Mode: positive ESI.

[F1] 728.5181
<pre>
(86.0911,73)
(137.1316,40) = C10H17+
(146.9802,266)
(165.0911,55) = C10H13O2+
(184.0738,999) = C5H15NO4P+
(185.0783,54)
(282.2780,154) = C18H36NO+
(283.2861,82)
(302.3109,56)
(523.4621,92)
(524.4790,41)
(545.4490,89)
(546.4535,98) = C34H60NO4+ (loss of C6H15O4P)
(669.4342,56)
(670.3804,40)
(670.4524,41)
(728.5188,92) = precursor
</pre>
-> Probably PC 32:3, C40H74NO8P, as [M+H]+. Estimated probability 0.76. RT 380 s.

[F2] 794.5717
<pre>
(86.0942,54)
(123.1152,49)
(131.1035,56)
(146.9831,290)
(147.9793,47) = C3H3NO4P+
(184.0740,999) = C5H15NO4P+
(185.0794,63)
(235.1542,58) = C11H23O5+
(339.2965,55)
(427.2204,46)
(453.2437,45) = C24H38O6P+
(465.2351,64)
(513.2446,46)
(575.4939,60)
(589.5200,107) = C38H69O4+
(591.5389,45)
(597.4730,58)
(599.5008,45) = C39H67O4+ (loss of C6H14NO4P)
(609.4867,49)
(611.4978,83)
(613.4833,52)
(613.5248,45)
(614.4950,46)
(719.1226,49)
(735.4914,67) = C42H72O8P+ (loss of C3H9N)
(780.5479,73)
(792.5851,58)
(794.5822,153)
</pre>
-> Best ion formula, uncertain: C45H81NO8P+. RT 380 s.

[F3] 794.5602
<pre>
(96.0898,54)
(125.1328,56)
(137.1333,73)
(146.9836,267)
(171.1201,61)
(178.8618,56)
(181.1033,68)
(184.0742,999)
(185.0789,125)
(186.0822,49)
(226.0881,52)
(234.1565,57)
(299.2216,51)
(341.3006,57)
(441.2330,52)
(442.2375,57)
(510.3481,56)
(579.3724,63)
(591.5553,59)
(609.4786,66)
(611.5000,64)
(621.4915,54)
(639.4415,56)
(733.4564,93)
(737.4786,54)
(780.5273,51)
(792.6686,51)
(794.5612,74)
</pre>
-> Fragments with one fitting formula: 137.1333 C10H17+, 125.1328 C9H17+. RT 388 s.

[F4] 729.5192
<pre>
(107.0500,53) = C7H7O+
(124.9993,55)
(146.9830,190)
(164.9964,64)
(165.0936,242)
(166.0959,51)
(184.0741,999) = C5H15NO4P+
(185.0827,102)
(252.2685,44) = C17H34N+
(264.2680,53) = C18H34N+
(265.2706,43)
(282.2791,419) = C18H36NO+
(283.2812,80)
(284.2917,68)
(285.2978,48)
(300.2914,99) = C18H38NO2+
(429.2393,41)
(441.2371,51) = C18H38N2O8P+
(478.3316,51) = C24H49NO6P+
(523.4654,107)
(545.4521,85)
(669.4426,72)
(670.4480,56) = C36H65NO8P+ (loss of C3H9N)
(729.5241,114) = precursor
</pre>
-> Best ion formula, uncertain: C39H74N2O8P+. Estimated probability 0.59. RT 394 s.

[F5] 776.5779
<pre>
(146.9833,107) = C4H4O4P+
(184.0737,999) = C5H15NO4P+
(185.0769,101)
(597.4831,87)
</pre>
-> Best ion formula, uncertain: C42H83NO9P+. Likely class: Glycerophospholipids. Estimated probability 0.62. RT 399 s.

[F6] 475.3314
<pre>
(118.0000,41)
(126.0189,50)
(174.0916,43) = C11H12NO+
(184.0822,45)
(188.1042,125)
(202.1236,76) = C13H16NO+
(203.1044,52)
(214.1602,41) = C15H20N+
(215.1350,202)
(216.1383,102) = C14H18NO+
(228.1393,97) = C15H18NO+
(229.1437,58)
(230.1536,50) = C15H20NO+
(242.1566,266)
(244.1712,45) = C16H22NO+
(258.1859,999) = C17H24NO+
(259.1873,244)
(260.1980,72)
(267.1643,47)
(275.0878,62)
(275.1496,77)
(276.1577,71)
(443.3734,49)
</pre>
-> Best ion formula, uncertain: C31H43N2O2+. This scan alone may not settle the call. Estimated probability 0.74. RT 402 s.

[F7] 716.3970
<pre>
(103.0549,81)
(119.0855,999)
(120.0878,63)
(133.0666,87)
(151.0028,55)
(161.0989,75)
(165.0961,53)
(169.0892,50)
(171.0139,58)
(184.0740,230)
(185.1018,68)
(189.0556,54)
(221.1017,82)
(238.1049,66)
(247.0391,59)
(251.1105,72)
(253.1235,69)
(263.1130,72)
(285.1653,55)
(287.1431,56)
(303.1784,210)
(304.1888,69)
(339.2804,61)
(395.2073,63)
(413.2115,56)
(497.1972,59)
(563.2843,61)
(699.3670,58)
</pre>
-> Fragments with one fitting formula: 119.0855 C9H11+, 103.0549 C8H7+. RT 409 s.

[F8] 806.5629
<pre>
(112.1112,46) = C7H14N+
(125.0028,73)
(131.0921,47)
(146.9816,362)
(147.9866,44)
(149.1342,46)
(171.0368,60)
(177.0634,48)
(177.1085,54)
(183.9471,46)
(184.0743,999) = C5H15NO4P+
(185.0678,86)
(223.1693,47) = C14H23O2+
(255.1167,44) = C20H15+
(313.2728,44) = C19H37O3+
(569.4980,44)
(600.5131,50) = C35H71NO4P+
(601.5180,55) = C39H69O4+
(621.4817,219) = C34H70O7P+ (loss of C12H11NO)
(622.4844,143)
(623.4966,105)
(625.5066,100)
(729.4659,51)
(745.4733,107)
(746.4845,62)
(747.4937,57) = C43H72O8P+ (loss of C3H9N)
(802.9049,47)
(804.5425,76)
</pre>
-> Ion C46H81NO8P+, likely [M+H]+ of C46H80NO8P; structure open. Likely class: Glycerophospholipids. Estimated probability 0.88. RT 409 s.

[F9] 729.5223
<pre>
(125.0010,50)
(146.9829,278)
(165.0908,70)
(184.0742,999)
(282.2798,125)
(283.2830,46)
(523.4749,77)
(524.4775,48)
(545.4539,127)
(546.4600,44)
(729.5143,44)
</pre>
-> A weak lead: PC 32:3, C40H74NO8P, [M+H]+. The selected precursor is its M+1 isotope peak. Estimated probability 0.67. RT 415 s.

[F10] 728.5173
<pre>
(146.9813,354)
(165.0926,100)
(184.0742,999) = C5H15NO4P+
(252.2670,47)
(282.2803,188) = C18H36NO+
(283.2838,59)
(300.2896,43) = C18H38NO2+
(413.2032,41)
(414.2356,43)
(441.2375,45)
(523.4753,112)
(524.4741,67)
(545.4537,106) = C35H61O4+ (loss of C5H14NO4P)
(546.4554,86) = C34H60NO4+ (loss of C6H15O4P)
(669.4452,66) = C37H66O8P+ (loss of C3H9N)
(670.4474,49) = C36H65NO8P+ (loss of C4H10)
(695.4394,41)
(728.5237,100) = precursor
</pre>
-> Probably PC 32:3, C40H74NO8P, as [M+H]+. This scan alone may not settle the call. Estimated probability 0.70. RT 419 s.

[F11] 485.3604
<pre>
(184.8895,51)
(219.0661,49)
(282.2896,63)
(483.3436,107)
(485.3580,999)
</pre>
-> Best ion formula, uncertain: C29H50NaO4+. Another ion of the same compound would help confirm this. RT 420 s.

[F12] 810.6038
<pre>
(86.0970,85) = C5H12N+
(115.0592,75)
(117.0919,143) = C6H13O2+
(124.9970,90)
(133.0901,73)
(146.9828,275)
(147.1008,73) = C7H15O3+
(164.9228,73)
(175.1343,75) = C9H19O3+
(177.1138,80)
(184.0730,999) = C5H15NO4P+
(185.0797,122) = C9H13O4+
(208.0024,97)
(255.1708,92) = C11H28O4P+
(264.2644,126)
(333.2006,90)
(507.3381,75)
(560.3348,78) = C28H51NO8P+
(612.9182,75)
(623.7129,80)
(624.4921,114)
(625.5183,97)
(626.5350,90)
(627.5239,192)
(637.4393,83)
(668.7399,75)
(680.4755,95)
(808.5606,80)
</pre>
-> Ion C46H85NO8P+, likely [M+H]+ of C46H84NO8P; structure open. Likely class: Glycerophospholipids. Estimated probability 0.84. RT 431 s.

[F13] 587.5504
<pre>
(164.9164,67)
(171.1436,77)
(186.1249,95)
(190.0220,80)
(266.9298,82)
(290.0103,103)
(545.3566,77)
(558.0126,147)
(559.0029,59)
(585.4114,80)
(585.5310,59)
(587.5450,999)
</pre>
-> Best ion formula, uncertain: C36H72N2NaO2+. Another ion of the same compound would help confirm this. RT 439 s.

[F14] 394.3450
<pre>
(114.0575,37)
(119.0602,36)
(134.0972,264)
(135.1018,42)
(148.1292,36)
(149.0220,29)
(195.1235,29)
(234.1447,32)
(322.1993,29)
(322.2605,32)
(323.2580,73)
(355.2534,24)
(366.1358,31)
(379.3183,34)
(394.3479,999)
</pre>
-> [M+H]+ of C28H43N; probably DODPA, CC(C)(C)CC(C)(C)c1ccc(Nc2ccc(C(C)(C)CC(C)(C)C)cc2)cc1 or a near isomer. RT 444 s.

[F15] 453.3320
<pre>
(158.9651,69)
(187.0378,999)
(188.0403,117)
(189.0514,50) = C9H10NaO3+
(205.0477,85)
(453.3286,79)
</pre>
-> Best ion formula, uncertain: C28H46NaO3+. Another ion of the same compound would help confirm this. Estimated probability 0.73. RT 452 s.

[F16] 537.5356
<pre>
(139.9797,59)
(171.9967,52)
(176.1400,63)
(209.1069,56)
(220.2700,47)
(224.2403,47)
(236.2149,42)
(236.2372,52) = C16H30N+
(252.2714,120)
(264.1556,63)
(264.2704,795) = C18H34N+
(265.2716,120)
(281.2972,145) = C18H37N2+
(282.2792,999) = C18H36NO+
(283.2829,166)
(299.3055,115) = C18H39N2O+
(300.2896,58) = C18H38NO2+
(310.3084,63)
(333.0155,52)
(414.2667,42)
(520.5133,40) = C34H66NO2+ (loss of NH3)
</pre>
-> Best ion formula, uncertain: C34H69N2O2+. Estimated probability 0.63. RT 453 s.
Candidates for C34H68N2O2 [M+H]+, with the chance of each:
33% N-[2-(hexadecanoylamino)ethyl]hexadecanamide, CCCCCCCCCCCCCCCC(=O)NCCNC(=O)CCCCCCCCCCCCCCC
4% N-(2-aminoethyl)-N-hexadecanoylhexadecanamide, CCCCCCCCCCCCCCCC(=O)N(CCN)C(=O)CCCCCCCCCCCCCCC
63% not listed

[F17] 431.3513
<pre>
(95.0835,119)
(109.1028,128)
(137.0593,160) = C8H9O2+
(147.0797,167) = C10H11O+
(149.0586,103)
(149.0959,249) = C10H13O+
(151.0757,349) = C9H11O2+
(152.0805,109)
(163.1118,119) = C11H15O+
(165.0554,206) = C9H9O3+
(165.0910,809) = C10H13O2+
(166.0945,98)
(167.0707,999) = C9H11O3+
(168.0733,148)
(175.0769,118) = C11H11O2+
(175.1130,137) = C12H15O+
(177.0912,276) = C11H13O2+
(179.0742,103)
(179.1090,97)
(189.0910,221) = C12H13O2+
(189.1314,101)
(191.1063,207) = C12H15O2+
(193.0876,305) = C11H13O3+
(203.1068,135) = C13H15O2+
(205.1239,144) = C13H17O2+
(207.1011,314) = C12H15O3+
(221.1179,201) = C13H17O3+
(431.3530,151) = precursor
</pre>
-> Best ion formula, uncertain: C28H47O3+. Estimated probability 0.72. RT 456 s.
Candidates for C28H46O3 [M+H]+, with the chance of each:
11% CC1=C(C)C2=C(CCC(C)(CCCC(C)CCCC(C)CCCC(C)C)O2)C(=O)C1=O
6% CC(=CCC1=C(O)C(C)=C(C)C(=O)C1=O)CCCC(C)CCCC(C)CCCC(C)C
5% Cc1c(O)cc2c(c1C)OC(C)(CCCC(C)CCCC(C)CCCC(C)C)CC2=O
3% Cc1c(O)cc2c(c1C=O)OC(C)(CCCC(C)CCCC(C)CCCC(C)C)CC2
75% not listed

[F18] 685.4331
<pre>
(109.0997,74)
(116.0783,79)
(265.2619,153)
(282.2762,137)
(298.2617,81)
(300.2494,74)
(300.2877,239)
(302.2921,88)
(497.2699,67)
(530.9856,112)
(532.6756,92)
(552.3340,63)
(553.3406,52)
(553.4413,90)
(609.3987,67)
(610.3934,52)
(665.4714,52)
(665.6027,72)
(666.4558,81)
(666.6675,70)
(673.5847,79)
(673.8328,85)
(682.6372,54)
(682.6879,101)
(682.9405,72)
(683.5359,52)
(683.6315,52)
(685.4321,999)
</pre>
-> Best ion formula, uncertain: C42H63NaO4P+. Another ion of the same compound would help confirm this. RT 476 s.

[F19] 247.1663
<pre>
(107.0592,179)
(124.0871,999) = C6H10N3+ (loss of C6H9N3)
(125.0889,152)
(131.0643,44)
(148.0619,60) = C6H6N5+ (loss of C6H13N)
(148.0866,357) = C8H10N3+ (loss of C4H9N3)
(149.0902,75)
(165.1147,107) = C8H13N4+ (loss of C4H6N2)
(189.1133,60) = C10H13N4+ (loss of C2H6N2)
(190.0966,45)
</pre>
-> Best ion formula, uncertain: C12H19N6+. Estimated probability 0.74. RT 480 s.

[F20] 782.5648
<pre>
(146.9818,609) = C2H5NaO4P+
(164.9929,47) = C2H7NaO5P+
(184.0736,999)
(185.0776,92)
(577.5162,150)
(578.5156,58)
(597.4829,76)
(599.4993,243)
(600.5031,144)
(723.4901,235) = C39H73NaO8P+ (loss of C3H9N)
(724.4924,87)
(782.5627,299) = precursor
</pre>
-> Best ion formula, uncertain: C42H82NNaO8P+. Estimated probability 0.64. RT 481 s.

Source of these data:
Species: Mus musculus
MS platform: impact
Study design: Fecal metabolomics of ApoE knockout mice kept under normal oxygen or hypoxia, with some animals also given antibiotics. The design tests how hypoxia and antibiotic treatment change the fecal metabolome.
Material: feces
Genotype: ApoE knockout
Dataset: ApoE-Knockout Mice Hypoxia Antibiotics
